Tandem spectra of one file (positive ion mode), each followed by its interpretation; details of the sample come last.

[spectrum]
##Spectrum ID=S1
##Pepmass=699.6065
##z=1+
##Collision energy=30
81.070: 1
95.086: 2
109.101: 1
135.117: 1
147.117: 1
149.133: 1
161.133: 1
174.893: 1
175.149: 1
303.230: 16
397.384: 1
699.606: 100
[M+Na]+ of C47H80O2; probably SE 29:1/18:2, CCCCCC=CCC=CCCCCCCCC(=O)OC1CCC2(C)C(=CCC3C2CCC2(C)C(C(C)CCC(CC)C(C)C)CCC32)C1 or a near isomer. Likely class: Steroids and steroid derivatives. RT = 10.7 min.
Ranked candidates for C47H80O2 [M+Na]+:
  0.80 SE 29:1/18:2, CCCCCC=CCC=CCCCCCCCC(=O)OC1CCC2(C)C(=CCC3C2CCC2(C)C(C(C)CCC(CC)C(C)C)CCC32)C1
  0.20 something else

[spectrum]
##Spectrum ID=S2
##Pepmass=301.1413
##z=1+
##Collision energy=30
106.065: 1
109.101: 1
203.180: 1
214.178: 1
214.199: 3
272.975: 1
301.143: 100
Ion formula probably C16H22NaO4+. This scan alone may not settle the call. RT = 10.7 min

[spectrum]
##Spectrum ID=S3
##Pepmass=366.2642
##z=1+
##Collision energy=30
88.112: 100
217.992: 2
Ion formula probably C21H36NO4+. This scan alone may not settle the call. RT = 10.7 min

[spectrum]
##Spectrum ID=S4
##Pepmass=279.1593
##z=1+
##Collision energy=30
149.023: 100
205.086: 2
Tentatively Dibutyl phthalate, CCCCOC(=O)c1ccccc1C(=O)OCCCC or a related isomer (C16H22O4, [M+H]+). Likely class: Benzene and substituted derivatives. RT = 10.7 min.
Ranked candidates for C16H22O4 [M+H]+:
  0.48 Dibutyl phthalate, CCCCOC(=O)c1ccccc1C(=O)OCCCC
  0.07 Diisobutyl phthalate, CC(C)COC(=O)c1ccccc1C(=O)OCC(C)C
  0.06 Octyl hydrogen phthalate, CCCCCCCCOC(=O)c1ccccc1C(=O)O
  0.39 something else

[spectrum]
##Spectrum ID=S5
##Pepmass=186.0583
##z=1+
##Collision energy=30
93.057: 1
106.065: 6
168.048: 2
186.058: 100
Ion formula probably C8H12NO2S+. This spectrum alone may not be enough to confirm it. RT = 10.7 min

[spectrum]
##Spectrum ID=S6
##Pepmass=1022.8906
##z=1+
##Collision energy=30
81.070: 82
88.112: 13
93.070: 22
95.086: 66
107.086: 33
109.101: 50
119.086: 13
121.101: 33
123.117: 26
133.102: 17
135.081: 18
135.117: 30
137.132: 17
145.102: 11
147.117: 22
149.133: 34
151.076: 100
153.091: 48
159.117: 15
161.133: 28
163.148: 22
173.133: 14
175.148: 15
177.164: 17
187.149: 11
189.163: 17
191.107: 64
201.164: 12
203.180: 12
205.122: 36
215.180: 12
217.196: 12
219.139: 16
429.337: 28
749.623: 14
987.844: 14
By mass alone: 153.091 C9H13O2+, 151.076 C9H11O2+, 149.133 C11H17+, 135.117 C10H15+, 109.101 C8H13+, 107.086 C8H11+, 95.086 C7H11+, 81.070 C6H9+. RT = 10.7 min

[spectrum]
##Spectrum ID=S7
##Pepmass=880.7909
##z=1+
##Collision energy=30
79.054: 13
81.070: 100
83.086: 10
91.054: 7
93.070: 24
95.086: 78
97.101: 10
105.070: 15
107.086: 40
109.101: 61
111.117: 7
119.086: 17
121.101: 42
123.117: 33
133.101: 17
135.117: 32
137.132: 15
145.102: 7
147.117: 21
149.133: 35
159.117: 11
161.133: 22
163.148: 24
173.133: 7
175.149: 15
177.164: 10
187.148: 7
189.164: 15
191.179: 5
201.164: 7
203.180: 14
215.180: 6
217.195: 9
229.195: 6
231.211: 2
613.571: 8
By mass alone: 163.148 C12H19+, 149.133 C11H17+, 135.117 C10H15+, 123.117 C9H15+, 109.101 C8H13+, 107.086 C8H11+, 95.086 C7H11+, 81.070 C6H9+. RT = 10.7 min

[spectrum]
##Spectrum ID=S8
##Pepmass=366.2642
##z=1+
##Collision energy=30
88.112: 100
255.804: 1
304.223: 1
Ion formula probably C21H36NO4+. RT = 10.7 min

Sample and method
Source: Arabidopsis thaliana
Instrument: Thermo Q Exactive HF hybrid Orbitrap
Run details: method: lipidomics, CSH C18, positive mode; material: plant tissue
Study: Arabidopsis Nit1 knockout metabolomics
